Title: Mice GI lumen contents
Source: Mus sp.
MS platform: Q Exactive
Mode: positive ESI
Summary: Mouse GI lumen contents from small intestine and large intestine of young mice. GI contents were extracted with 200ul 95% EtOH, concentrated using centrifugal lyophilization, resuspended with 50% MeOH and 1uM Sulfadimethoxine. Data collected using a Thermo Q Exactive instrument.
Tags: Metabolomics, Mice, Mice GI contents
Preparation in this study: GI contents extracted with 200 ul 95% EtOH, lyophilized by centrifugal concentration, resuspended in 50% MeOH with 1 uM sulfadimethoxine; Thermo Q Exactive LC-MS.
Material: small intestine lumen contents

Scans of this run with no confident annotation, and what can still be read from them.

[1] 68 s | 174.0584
132.903 | 143; 129.091 | 817; 128.144 | 145; 125.003 | 269; 106.992 | 342
104.053 | 999 [C4H10NS+ loss of C3H2O2]; 100.112 | 365; 98.060 | 253 [C5H8NO+ loss of C2H4OS]; 90.091 | 114; 72.081 | 832 [C4H10N+]
61.011 | 461 [C2H5S+]; 60.056 | 113; 57.070 | 134 [C4H9+]; 56.050 | 763 [C3H6N+]
[M+H-H2O]+ of C7H13NO3S, probably N-acetyl-dl-methionine, CSCCC(NC(C)=O)C(=O)O. Likely class: Carboxylic acids and derivatives.
Chance of each structure for C7H13NO3S [M+H-H2O]+: N-acetyl-dl-methionine, CSCCC(NC(C)=O)C(=O)O 72%; not listed 28%

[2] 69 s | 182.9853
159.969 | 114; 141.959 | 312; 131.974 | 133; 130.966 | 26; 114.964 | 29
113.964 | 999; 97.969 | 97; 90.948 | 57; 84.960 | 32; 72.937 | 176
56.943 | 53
Reads as inorganic or metal-containing ion.

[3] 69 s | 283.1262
283.126 | 999 [C11H20N2NaO5+ precursor]; 265.115 | 328 [C11H18N2NaO4+ loss of H2O]; 247.106 | 100; 239.946 | 72; 238.104 | 151 [C10H17NNaO4+ loss of CH3NO]
200.135 | 68; 170.042 | 194 [C5H9NNaO4+]; 154.084 | 613 [C6H13NNaO2+]; 152.032 | 821 [C5H7NNaO3+]; 125.831 | 58
111.097 | 71; 91.891 | 120; 57.025 | 62
[M+Na]+ of C11H20N2O5; a weak lead is gamma-Glutamylleucine, CC(C)CC(NC(=O)CCC(N)C(=O)O)C(=O)O or something close to it. Likely class: Carboxylic acids and derivatives.
Chance of each structure for C11H20N2O5 [M+Na]+: gamma-Glutamylleucine, CC(C)CC(NC(=O)CCC(N)C(=O)O)C(=O)O 14%; gamma-Glu-Ile, CCC(C)C(NC(=O)CCC(N)C(=O)O)C(=O)O 5%; not listed 81%

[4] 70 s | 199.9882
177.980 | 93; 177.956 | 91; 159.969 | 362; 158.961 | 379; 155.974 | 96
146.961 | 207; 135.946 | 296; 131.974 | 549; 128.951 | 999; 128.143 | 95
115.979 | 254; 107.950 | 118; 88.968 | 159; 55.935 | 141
Reads as inorganic or metal-containing ion.

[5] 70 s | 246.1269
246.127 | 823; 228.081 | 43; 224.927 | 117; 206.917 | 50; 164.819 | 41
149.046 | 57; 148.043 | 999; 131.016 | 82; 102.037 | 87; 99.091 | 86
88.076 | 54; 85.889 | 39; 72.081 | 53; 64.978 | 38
Candidate ion formulas, none certain: C10H20N3O2S+, score 0.56. The first would be C10H19N3O2S as [M+H]+. Assuming C10H20N3O2S+: fragment formulas: 148.043 C5H10NO2S+, 131.016 C5H7O2S+, 102.037 C4H8NS+, 99.091 C5H11N2+, 88.076 C4H10NO+, 72.081 C4H10N+. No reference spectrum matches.

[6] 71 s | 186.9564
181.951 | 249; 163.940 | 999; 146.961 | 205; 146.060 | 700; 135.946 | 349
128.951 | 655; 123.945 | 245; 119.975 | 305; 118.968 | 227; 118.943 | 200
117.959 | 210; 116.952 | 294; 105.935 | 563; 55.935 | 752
Reads as inorganic or metal-containing ion.

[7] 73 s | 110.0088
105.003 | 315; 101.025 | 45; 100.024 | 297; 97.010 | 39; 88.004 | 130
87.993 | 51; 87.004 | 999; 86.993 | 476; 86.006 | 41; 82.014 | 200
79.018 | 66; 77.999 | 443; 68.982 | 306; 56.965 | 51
Likely magnesium adduct ion: MgC3H4NO2+.

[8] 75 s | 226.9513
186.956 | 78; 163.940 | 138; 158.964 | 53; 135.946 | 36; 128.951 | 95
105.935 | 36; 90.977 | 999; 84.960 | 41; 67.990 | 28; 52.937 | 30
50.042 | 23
Reads as inorganic or metal-containing ion.
